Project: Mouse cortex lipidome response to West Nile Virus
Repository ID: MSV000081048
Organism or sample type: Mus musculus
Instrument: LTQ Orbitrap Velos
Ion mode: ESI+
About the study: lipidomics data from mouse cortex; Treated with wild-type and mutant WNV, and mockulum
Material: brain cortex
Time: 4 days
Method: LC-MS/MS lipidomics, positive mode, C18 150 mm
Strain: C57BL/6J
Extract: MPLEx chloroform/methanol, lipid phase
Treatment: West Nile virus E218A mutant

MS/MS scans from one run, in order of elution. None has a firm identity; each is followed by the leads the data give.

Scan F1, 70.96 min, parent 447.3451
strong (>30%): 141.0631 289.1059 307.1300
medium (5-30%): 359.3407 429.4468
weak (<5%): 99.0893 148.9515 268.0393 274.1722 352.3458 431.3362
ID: Best ion formula, uncertain: C28H47O4+. This scan alone may not settle the call. Much of the strong signal is not assigned to this ion.

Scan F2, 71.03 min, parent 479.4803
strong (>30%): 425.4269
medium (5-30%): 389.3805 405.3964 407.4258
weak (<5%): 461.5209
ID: Best ion formula, uncertain: C32H63O2+. This scan alone may not settle the call. Much of the strong signal is not assigned to this ion.

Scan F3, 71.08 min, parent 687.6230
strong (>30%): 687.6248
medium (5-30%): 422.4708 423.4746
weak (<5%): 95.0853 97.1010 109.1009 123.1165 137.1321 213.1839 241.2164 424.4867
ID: Low-mass fragments fit 109.1009 C8H13+, 95.0853 C7H11+. No formula scored well. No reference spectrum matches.
